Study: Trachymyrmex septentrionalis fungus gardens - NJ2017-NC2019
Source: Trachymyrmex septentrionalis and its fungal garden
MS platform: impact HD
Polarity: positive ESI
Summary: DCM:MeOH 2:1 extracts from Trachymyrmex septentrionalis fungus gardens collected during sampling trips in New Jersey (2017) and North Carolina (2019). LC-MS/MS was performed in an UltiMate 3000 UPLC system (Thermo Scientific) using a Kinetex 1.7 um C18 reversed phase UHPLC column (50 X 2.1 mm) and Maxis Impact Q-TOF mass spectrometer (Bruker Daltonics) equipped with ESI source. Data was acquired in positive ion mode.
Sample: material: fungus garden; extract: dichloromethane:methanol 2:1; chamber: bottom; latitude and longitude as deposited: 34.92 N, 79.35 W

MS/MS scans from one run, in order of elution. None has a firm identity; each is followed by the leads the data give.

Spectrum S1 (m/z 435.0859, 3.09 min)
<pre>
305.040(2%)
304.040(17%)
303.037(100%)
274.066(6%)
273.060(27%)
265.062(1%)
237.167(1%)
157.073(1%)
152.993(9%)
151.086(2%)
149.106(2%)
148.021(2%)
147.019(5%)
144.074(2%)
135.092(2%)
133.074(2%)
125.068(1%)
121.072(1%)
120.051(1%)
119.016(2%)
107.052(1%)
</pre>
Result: Candidate ion formulas, none certain: C19H19N2O8S+ (77% of fragment height).

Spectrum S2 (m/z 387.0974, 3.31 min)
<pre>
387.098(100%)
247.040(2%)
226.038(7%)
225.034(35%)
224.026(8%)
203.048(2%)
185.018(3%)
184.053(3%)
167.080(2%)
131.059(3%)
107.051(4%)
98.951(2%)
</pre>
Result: No confident match or formula.

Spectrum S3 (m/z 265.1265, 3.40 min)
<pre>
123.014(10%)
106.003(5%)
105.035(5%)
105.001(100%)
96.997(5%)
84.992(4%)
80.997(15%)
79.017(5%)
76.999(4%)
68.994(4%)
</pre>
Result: Candidate ion formulas, none certain: C15H21O2S+ (44% of fragment height).

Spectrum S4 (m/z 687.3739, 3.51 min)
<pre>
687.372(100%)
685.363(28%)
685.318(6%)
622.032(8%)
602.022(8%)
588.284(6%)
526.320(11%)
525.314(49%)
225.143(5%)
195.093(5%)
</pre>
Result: Best ion formula, uncertain: C36H56NaO11+.

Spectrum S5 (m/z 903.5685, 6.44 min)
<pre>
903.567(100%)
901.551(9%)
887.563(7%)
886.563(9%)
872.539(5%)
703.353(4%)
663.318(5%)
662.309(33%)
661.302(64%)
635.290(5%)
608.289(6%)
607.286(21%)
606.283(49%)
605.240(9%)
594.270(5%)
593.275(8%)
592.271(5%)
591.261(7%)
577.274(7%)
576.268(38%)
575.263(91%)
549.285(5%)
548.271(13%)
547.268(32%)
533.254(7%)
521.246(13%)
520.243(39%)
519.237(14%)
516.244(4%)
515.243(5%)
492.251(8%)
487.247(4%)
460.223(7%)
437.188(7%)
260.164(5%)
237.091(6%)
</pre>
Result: Best ion formula, uncertain: C55H75N4O7+. The call may need more than this one scan. Estimated probability 0.54.
Peaks:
m/z 237.091 C16H13O2+
m/z 260.164 C16H22NO2+
m/z 460.223 C27H30N3O4+
m/z 519.237 C31H35O7+
m/z 520.243 C29H34N3O6+
m/z 575.263 C32H37N3O7+•
m/z 591.261 C35H35N4O5+
m/z 592.271 C37H38NO6+
m/z 593.275 C35H37N4O5+
m/z 605.240 C35H33N4O6+
m/z 661.302 C39H41N4O6+
m/z 662.309 C39H42N4O6+•
m/z 663.318 C39H43N4O6+
m/z 903.567 C55H75N4O7+ (precursor)
